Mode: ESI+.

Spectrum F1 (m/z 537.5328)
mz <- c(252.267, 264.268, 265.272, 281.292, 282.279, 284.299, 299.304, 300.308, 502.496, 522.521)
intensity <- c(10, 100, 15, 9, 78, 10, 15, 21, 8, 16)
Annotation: Best ion formula, uncertain: C34H69N2O2+. A better scan would help confirm this. Estimated probability 0.78. Elutes at 838 s.
Possible structures for C34H68N2O2 [M+H]+ (probability): 11% N-[2-(hexadecanoylamino)ethyl]hexadecanamide, CCCCCCCCCCCCCCCC(=O)NCCNC(=O)CCCCCCCCCCCCCCC; 89% something else
Fragment ions: 502.496 C34H64NO+ (H2O + NH3 lost); 299.304 C18H39N2O+; 282.279 C18H36NO+; 281.292 C18H37N2+; 264.268 C18H34N+; 252.267 C17H34N+

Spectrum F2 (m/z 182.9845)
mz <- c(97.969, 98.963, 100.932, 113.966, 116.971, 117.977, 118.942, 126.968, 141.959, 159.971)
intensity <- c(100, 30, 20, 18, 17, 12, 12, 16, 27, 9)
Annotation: Likely inorganic or metal-containing ion. Estimated probability 0.80. Elutes at 1003 s.

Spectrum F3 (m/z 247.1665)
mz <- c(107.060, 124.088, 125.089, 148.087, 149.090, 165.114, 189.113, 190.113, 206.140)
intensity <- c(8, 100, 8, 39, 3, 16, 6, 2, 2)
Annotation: Best ion formula, uncertain: C12H19N6+. Estimated probability 0.74. Elutes at 976 s.
Fragment ions: 189.113 C10H13N4+ (C2H6N2 lost); 165.114 C8H13N4+ (C4H6N2 lost); 148.087 C8H10N3+ (C4H9N3 lost); 124.088 C6H10N3+; 107.060 C6H7N2+

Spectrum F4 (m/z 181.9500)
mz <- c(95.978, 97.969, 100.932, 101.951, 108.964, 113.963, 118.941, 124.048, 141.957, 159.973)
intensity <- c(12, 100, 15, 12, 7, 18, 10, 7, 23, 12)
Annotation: Likely inorganic or metal-containing ion. Estimated probability 0.80. Elutes at 999 s.

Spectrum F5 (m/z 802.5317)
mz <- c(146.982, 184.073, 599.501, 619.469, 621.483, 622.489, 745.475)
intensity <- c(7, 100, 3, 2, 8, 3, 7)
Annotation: Best ion formula, uncertain: C44H78NNaO8P+. Likely class: Glycerophospholipids. A better scan would help confirm this. Estimated probability 0.88. Elutes at 790 s.
Fragment ions: 745.475 C41H71NaO8P+ (C3H7N lost); 146.982 C2H5NaO4P+

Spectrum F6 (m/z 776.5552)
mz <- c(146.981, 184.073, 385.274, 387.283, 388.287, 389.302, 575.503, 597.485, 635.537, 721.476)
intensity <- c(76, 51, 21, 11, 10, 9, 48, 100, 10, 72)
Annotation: Best ion formula, uncertain: C45H79NO7P+. Estimated probability 0.53. Elutes at 806 s.
Fragment ions: 575.503 C37H67O4+; 389.302 C25H41O3+; 388.287 C24H38NO3+; 184.073 C5H15NO4P+

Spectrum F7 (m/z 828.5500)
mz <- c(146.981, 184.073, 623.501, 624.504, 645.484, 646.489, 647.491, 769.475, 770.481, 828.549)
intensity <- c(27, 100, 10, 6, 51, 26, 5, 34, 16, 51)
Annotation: Best ion formula, uncertain: C46H80NNaO8P+. Likely class: Glycerophospholipids. Estimated probability 0.89. Elutes at 782 s.
Fragment ions: 828.549 C46H80NNaO8P+ (precursor); 769.475 C43H71NaO8P+ (C3H9N lost); 146.981 C2H5NaO4P+

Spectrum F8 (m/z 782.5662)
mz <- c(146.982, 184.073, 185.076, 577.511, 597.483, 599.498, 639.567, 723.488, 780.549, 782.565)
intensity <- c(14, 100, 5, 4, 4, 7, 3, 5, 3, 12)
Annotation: Best ion formula, uncertain: C42H82NNaO8P+. Likely class: Glycerophospholipids. Estimated probability 0.64. Elutes at 836 s.
Fragment ions: 782.565 C42H82NNaO8P+ (precursor); 723.488 C39H73NaO8P+ (C3H9N lost); 146.982 C2H5NaO4P+

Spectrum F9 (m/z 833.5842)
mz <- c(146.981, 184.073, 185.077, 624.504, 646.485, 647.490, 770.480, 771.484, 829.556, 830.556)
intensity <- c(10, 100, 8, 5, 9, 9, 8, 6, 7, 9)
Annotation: Tentatively the lipid PC 40:7 (C48H82NO8P, [M+H]+). The selected precursor is its M+1 isotope peak. Estimated probability 0.57. Elutes at 788 s.

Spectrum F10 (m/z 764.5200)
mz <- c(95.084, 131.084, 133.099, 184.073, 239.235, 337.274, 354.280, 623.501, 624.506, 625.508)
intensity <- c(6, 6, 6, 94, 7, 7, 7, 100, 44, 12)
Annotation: Ion formula C43H75NO8P+; adduct and structure open. Likely class: Glycerophospholipids. Estimated probability 0.99. Elutes at 782 s.
Fragment ions: 337.274 C21H37O3+; 239.235 C16H31O+; 184.073 C5H15NO4P+; 95.084 C7H11+

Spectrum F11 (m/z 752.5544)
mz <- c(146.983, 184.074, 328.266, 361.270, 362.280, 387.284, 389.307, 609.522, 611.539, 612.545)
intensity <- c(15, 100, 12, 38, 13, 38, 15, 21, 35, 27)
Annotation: Best ion formula, uncertain: C43H79NO7P+. Likely class: Glycerophospholipids. Estimated probability 0.61. Elutes at 816 s.
Fragment ions: 612.545 C37H75NO3P+; 611.539 C41H71O3+; 389.307 C25H41O3+; 362.280 C19H41NO3P+; 361.270 C23H37O3+; 328.266 C22H34NO+; 146.983 C4H4O4P+

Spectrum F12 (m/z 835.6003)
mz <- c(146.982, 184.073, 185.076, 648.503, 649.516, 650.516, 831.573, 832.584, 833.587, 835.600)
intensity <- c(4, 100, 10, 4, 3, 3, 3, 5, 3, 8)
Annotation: Likely the lipid PC 40:6 (C48H84NO8P, [M+H]+). The selected precursor is its M+1 isotope peak. Estimated probability 0.71. Elutes at 810 s.

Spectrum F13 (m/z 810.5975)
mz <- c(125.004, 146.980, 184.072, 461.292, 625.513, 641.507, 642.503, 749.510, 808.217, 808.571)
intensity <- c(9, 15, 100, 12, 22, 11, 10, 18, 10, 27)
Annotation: Likely formula C46H84NO8P ([M+H]+, ion C46H85NO8P+). Likely class: Glycerophospholipids. Estimated probability 0.81. Elutes at 867 s.
Fragment ions: 641.507 C34H74O8P+; 184.072 C5H15NO4P+

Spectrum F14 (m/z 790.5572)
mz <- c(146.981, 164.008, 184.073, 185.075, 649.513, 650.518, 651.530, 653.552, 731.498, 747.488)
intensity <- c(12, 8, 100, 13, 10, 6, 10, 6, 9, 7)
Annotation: Likely the lipid PC 34:2;O2 (C42H80NO10P, [M+H]+). A better scan would help confirm this. Estimated probability 0.71. Elutes at 819 s.
Fragment ions: 653.552 C36H78O7P+; 651.530 C36H76O7P+; 649.513 C36H74O7P+; 184.073 C5H15NO4P+

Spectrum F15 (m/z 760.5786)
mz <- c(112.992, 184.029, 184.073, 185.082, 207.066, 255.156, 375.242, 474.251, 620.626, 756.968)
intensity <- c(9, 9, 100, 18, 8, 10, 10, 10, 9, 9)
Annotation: Likely the lipid PC 34:1 (C42H82NO8P, [M+H]+). Estimated probability 0.82. Elutes at 868 s.
Fragment ions: 207.066 C11H11O4+; 185.082 C9H13O4+; 184.073 C5H15NO4P+

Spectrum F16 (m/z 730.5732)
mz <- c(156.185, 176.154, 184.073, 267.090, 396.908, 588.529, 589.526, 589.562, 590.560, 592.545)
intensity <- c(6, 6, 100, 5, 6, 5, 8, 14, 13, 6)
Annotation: Best ion formula, uncertain: C41H81NO7P+. Likely class: Glycerophospholipids. Estimated probability 0.72. Elutes at 845 s.
Fragment ions: 592.545 C34H75NO4P+; 590.560 C35H77NO3P+; 184.073 C5H15NO4P+

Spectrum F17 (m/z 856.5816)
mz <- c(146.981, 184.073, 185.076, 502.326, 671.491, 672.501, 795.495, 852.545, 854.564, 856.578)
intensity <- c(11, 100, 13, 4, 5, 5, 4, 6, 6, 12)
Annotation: Likely formula C50H82NO8P ([M+H]+, ion C50H83NO8P+). Likely class: Glycerophospholipids. Estimated probability 0.96. Elutes at 783 s.
Fragment ions: 856.578 C50H83NO8P+ (precursor); 502.326 C26H49NO6P+; 184.073 C5H15NO4P+

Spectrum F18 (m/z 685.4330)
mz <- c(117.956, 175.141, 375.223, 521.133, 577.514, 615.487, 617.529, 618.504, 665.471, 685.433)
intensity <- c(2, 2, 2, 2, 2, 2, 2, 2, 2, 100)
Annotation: Ion formula C42H63NaO4P+; adduct and structure open. This ion alone may not settle the call. Elutes at 886 s.

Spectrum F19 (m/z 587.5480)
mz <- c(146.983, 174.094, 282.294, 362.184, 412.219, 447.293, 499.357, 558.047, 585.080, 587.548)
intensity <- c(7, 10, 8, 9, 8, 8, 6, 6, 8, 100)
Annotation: Ion formula C36H72N2NaO2+; adduct and structure open. This ion alone may not settle the call. Elutes at 863 s.

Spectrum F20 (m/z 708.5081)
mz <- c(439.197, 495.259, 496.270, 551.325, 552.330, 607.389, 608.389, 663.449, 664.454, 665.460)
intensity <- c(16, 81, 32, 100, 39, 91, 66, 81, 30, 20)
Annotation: Neutral losses: C2H7N to 663.449. Tentative formulas, best first: C37H76NO7P2+ (score 0.17, explains 95%). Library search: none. Elutes at 885 s.

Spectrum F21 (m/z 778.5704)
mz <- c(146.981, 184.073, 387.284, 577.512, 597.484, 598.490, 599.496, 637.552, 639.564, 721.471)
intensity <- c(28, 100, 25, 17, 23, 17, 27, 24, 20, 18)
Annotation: Ion formula C45H81NO7P+; adduct and structure open. Likely class: Glycerophospholipids. A better scan would help confirm this. Estimated probability 0.95. Elutes at 835 s.
Fragment ions: 184.073 C5H15NO4P+

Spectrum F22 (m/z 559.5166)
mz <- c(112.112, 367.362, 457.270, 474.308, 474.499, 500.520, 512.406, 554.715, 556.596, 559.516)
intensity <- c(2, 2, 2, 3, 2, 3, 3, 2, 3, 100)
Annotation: Ion formula C34H68N2NaO2+; adduct and structure open. This ion alone may not settle the call. Elutes at 839 s.

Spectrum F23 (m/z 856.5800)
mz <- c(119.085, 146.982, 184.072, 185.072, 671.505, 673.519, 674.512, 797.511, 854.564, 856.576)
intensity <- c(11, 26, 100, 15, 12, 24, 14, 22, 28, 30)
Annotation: Tentatively the lipid PC 42:8;O (C50H84NO9P, [M+H-H2O]+). Estimated probability 0.59. Elutes at 806 s.
Fragment ions: 856.576 C50H83NO8P+ (precursor); 797.511 C47H74O8P+ (C3H9N lost); 184.072 C5H15NO4P+; 119.085 C9H11+

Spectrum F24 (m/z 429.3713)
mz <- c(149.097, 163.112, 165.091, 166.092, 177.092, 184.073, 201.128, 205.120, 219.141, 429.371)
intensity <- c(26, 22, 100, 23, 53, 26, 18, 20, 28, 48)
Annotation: Best ion formula, uncertain: C29H49O2+. Some main peaks are unassigned, so the spectrum may be mixed. Elutes at 809 s.

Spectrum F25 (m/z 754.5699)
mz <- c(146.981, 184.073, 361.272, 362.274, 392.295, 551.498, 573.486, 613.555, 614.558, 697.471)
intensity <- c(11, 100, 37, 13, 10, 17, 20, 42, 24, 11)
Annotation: Best ion formula, uncertain: C43H81NO7P+. A better scan would help confirm this. Estimated probability 0.85. Elutes at 839 s.
Fragment ions: 614.558 C37H77NO3P+; 613.555 C41H73O3+; 573.486 C37H65O4+; 361.272 C23H37O3+; 184.073 C5H15NO4P+

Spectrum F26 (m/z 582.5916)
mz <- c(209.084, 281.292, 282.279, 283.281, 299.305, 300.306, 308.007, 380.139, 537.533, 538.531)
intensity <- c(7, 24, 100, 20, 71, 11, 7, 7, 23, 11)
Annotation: Best ion formula, uncertain: C36H76N3O2+. A better scan would help confirm this. Estimated probability 0.69. Elutes at 844 s.
Possible structures for C36H72N2O2 [M+NH4]+ (probability): 30% N-[2-(hexadecanoylamino)ethyl]octadecanamide, CCCCCCCCCCCCCCCCCC(=O)NCCNC(=O)CCCCCCCCCCCCCCC; 70% something else
Fragment ions: 538.531 C33H68N3O2+ (C3H8 lost); 537.533 C34H69N2O2+ (C2H7N lost); 299.305 C18H39N2O+; 282.279 C18H36NO+

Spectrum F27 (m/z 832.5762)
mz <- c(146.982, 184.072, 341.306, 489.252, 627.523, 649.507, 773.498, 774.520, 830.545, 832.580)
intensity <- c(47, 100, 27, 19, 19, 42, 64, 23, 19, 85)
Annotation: Likely the lipid PC 40:7 (C48H82NO8P, [M+H]+). A better scan would help confirm this. Estimated probability 0.71. Elutes at 849 s.
Fragment ions: 832.580 C48H83NO8P+ (precursor); 341.306 C21H41O3+; 184.072 C5H15NO4P+

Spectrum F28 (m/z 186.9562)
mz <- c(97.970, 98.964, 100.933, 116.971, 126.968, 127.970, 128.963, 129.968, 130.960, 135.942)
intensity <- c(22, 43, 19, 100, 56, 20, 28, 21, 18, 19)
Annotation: Likely inorganic or metal-containing ion. A better scan would help confirm this. Estimated probability 0.78. Elutes at 989 s.

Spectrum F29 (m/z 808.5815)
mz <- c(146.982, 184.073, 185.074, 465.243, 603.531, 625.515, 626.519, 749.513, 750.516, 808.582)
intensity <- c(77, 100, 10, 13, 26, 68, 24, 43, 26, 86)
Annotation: Best ion formula, uncertain: C44H84NNaO8P+. Likely class: Glycerophospholipids. A better scan would help confirm this. Estimated probability 0.87. Elutes at 974 s.
Fragment ions: 808.582 C44H84NNaO8P+ (precursor); 749.513 C41H75NaO8P+ (C3H9N lost); 146.982 C2H5NaO4P+

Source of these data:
Sample origin: Mus musculus
Mass spectrometer: maXis
Preparation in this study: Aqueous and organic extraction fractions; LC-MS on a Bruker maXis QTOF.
Sample metadata: extract: aqueous
Study: Mouse dataset
